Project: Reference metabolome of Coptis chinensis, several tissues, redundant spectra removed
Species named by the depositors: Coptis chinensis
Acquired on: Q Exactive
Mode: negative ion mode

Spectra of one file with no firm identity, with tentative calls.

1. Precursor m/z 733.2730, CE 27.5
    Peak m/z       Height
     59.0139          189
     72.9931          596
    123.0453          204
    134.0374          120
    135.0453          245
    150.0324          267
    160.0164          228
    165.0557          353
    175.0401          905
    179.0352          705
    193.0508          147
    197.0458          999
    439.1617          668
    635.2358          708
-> Tentative formulas, best first: C36H45O16- 0.59; C37H41N4O12- 0.10. If right, neutral C36H46O16, [M-H]-. Assuming C36H45O16-: fragment formulas: 635.2358 C31H39O14-, 439.1617 C21H27O10-, 197.0458 C9H9O5-, 193.0508 C10H9O4-, 179.0352 C9H7O4-, 175.0401 C10H7O3-, 165.0557 C9H9O3-, 135.0453 C8H7O2-, 123.0453 C7H7O2-, 72.9931 C2HO3-, 59.0139 C2H3O2-.

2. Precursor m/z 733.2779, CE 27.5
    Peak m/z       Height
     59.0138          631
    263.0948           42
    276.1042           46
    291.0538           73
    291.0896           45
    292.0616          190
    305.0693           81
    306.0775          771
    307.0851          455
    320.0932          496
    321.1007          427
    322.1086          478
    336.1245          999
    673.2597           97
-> Low-mass fragments fit 59.0138 C2H3O2-. Tentative formulas, best first: C30H45N4O17- 0.10.

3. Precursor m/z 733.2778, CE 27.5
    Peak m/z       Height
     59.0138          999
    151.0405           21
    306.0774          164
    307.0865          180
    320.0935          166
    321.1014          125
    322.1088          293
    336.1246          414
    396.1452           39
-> Low-mass fragments fit 59.0138 C2H3O2-. Tentative formulas, best first: C30H45N4O17- 0.14.

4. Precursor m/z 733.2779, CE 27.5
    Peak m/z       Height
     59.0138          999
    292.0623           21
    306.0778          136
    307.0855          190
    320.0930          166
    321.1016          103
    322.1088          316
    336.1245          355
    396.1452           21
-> Low-mass fragments fit 59.0138 C2H3O2-. Tentative formulas, best first: C30H45N4O17- 0.18.

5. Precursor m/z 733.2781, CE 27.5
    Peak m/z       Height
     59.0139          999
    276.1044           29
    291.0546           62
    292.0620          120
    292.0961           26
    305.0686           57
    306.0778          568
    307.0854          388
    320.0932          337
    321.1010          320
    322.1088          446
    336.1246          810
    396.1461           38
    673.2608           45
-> Low-mass fragments fit 59.0139 C2H3O2-. Tentative formulas, best first: C30H45N4O17- 0.09.

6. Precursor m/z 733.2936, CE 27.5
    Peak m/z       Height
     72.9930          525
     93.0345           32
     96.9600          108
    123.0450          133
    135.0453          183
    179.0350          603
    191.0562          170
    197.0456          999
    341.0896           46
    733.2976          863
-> Low-mass fragments fit 123.0450 C7H7O2-, 72.9930 C2HO3-. Tentative formulas, best first: C34H45N4O14- 0.09.

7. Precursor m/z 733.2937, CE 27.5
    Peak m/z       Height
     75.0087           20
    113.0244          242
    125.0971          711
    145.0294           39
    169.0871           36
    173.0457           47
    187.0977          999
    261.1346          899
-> Tentative formulas, best first: C33H49O18- 0.82. Assuming C33H49O18-: main product ions: 261.1346 C12H21O6-, 187.0977 C9H15O4-, 173.0457 C7H9O5-, 125.0971 C8H13O-, 113.0244 C5H5O3-.

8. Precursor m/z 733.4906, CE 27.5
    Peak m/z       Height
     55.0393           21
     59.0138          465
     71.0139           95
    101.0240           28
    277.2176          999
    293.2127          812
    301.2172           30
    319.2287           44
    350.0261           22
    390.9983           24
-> Tentative formulas, best first: C42H69O10- 0.88. If right, neutral C42H70O10, [M-H]-. Assuming C42H69O10-: assigned ions: 319.2287 C20H31O3-, 293.2127 C18H29O3-, 277.2176 C18H29O2-, 71.0139 C3H3O2-, 59.0138 C2H3O2-.

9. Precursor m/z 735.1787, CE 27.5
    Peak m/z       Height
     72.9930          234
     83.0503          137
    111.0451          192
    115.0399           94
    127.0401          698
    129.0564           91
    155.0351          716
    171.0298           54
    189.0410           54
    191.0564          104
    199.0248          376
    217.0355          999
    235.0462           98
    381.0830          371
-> Ion formula probably C33H35O19-. Estimated probability 0.51.
Peak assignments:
381.0830 = C17H17O10-
235.0462 = C8H11O8-
217.0355 = C8H9O7-
199.0248 = C8H7O6-
191.0564 = C7H11O6-
189.0410 = C7H9O6-
171.0298 = C7H7O5-
155.0351 = C7H7O4-
129.0564 = C6H9O3-
127.0401 = C6H7O3-
115.0399 = C5H7O3-
111.0451 = C6H7O2-
83.0503 = C5H7O-
72.9930 = C2HO3-

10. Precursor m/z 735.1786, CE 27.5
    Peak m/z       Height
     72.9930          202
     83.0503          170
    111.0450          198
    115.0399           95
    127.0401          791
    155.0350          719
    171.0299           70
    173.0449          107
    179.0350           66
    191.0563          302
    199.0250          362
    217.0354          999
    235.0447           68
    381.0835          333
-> Ion formula probably C33H35O19-. Estimated probability 0.51.
Peak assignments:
381.0835 = C17H17O10-
217.0354 = C8H9O7-
199.0250 = C8H7O6-
191.0563 = C7H11O6-
179.0350 = C9H7O4-
173.0449 = C7H9O5-
171.0299 = C7H7O5-
155.0350 = C7H7O4-
127.0401 = C6H7O3-
115.0399 = C5H7O3-
111.0450 = C6H7O2-
83.0503 = C5H7O-
72.9930 = C2HO3-

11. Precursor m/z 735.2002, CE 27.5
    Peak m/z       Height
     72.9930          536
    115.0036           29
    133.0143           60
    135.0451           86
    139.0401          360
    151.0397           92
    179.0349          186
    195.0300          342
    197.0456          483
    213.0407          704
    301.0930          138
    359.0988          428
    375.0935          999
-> Tentative formulas, best first: C30H39O21- 0.72; C41H36O11P- 0.16. If right, neutral C30H40O21, [M-H]-. Assuming C30H39O21-: fragments: 375.0935 C15H19O11-, 359.0988 C15H19O10-, 301.0930 C13H17O8-, 213.0407 C9H9O6-, 197.0456 C9H9O5-, 195.0300 C9H7O5-, 179.0349 C9H7O4-, 151.0397 C8H7O3-, 139.0401 C7H7O3-, 135.0451 C8H7O2-, 133.0143 C4H5O5-, 72.9930 C2HO3-.

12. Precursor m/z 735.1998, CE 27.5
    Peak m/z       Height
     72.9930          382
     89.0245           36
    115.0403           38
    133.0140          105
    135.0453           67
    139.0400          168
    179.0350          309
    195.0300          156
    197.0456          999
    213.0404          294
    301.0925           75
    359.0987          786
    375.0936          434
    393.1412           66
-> Tentative formulas, best first: C30H39O21- 0.82; C41H36O11P- 0.12. If right, neutral C30H40O21, [M-H]-. Assuming C30H39O21-: fragments: 393.1412 C16H25O11-, 375.0936 C15H19O11-, 359.0987 C15H19O10-, 301.0925 C13H17O8-, 213.0404 C9H9O6-, 197.0456 C9H9O5-, 195.0300 C9H7O5-, 179.0350 C9H7O4-, 139.0400 C7H7O3-, 135.0453 C8H7O2-, 133.0140 C4H5O5-, 72.9930 C2HO3-.

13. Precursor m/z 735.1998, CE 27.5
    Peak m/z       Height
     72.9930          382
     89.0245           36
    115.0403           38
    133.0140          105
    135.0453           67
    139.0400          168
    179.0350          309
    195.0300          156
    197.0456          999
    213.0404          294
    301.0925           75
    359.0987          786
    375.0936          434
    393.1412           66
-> Tentative formulas, best first: C30H39O21- 0.82; C41H36O11P- 0.12. If right, neutral C30H40O21, [M-H]-. Assuming C30H39O21-: fragments: 393.1412 C16H25O11-, 375.0936 C15H19O11-, 359.0987 C15H19O10-, 301.0925 C13H17O8-, 213.0404 C9H9O6-, 197.0456 C9H9O5-, 195.0300 C9H7O5-, 179.0350 C9H7O4-, 139.0400 C7H7O3-, 135.0453 C8H7O2-, 133.0140 C4H5O5-, 72.9930 C2HO3-.

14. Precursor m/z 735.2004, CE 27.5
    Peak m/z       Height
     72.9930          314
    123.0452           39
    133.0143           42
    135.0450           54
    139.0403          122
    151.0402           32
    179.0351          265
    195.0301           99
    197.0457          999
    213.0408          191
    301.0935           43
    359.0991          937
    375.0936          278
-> Tentative formulas, best first: C30H39O21- 0.71; C41H36O11P- 0.15. If right, neutral C30H40O21, [M-H]-. Assuming C30H39O21-: main product ions: 375.0936 C15H19O11-, 359.0991 C15H19O10-, 301.0935 C13H17O8-, 213.0408 C9H9O6-, 197.0457 C9H9O5-, 195.0301 C9H7O5-, 179.0351 C9H7O4-, 139.0403 C7H7O3-, 135.0450 C8H7O2-, 133.0143 C4H5O5-, 72.9930 C2HO3-.

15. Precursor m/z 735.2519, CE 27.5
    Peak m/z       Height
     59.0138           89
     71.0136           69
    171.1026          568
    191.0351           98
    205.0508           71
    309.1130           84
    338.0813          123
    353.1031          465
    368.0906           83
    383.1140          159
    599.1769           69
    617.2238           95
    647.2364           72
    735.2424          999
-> Tentative formulas, best first: C35H43O17- 0.78; C46H40O7P- 0.08; C36H39N4O13- 0.08. If right, neutral C35H44O17, [M-H]-. Assuming C35H43O17-: main product ions: 647.2364 C32H39O14-, 617.2238 C31H37O13-, 599.1769 C30H31O13-, 383.1140 C21H19O7-, 353.1031 C20H17O6-, 309.1130 C19H17O4-, 205.0508 C11H9O4-, 191.0351 C10H7O4-, 171.1026 C9H15O3-, 71.0136 C3H3O2-, 59.0138 C2H3O2-.
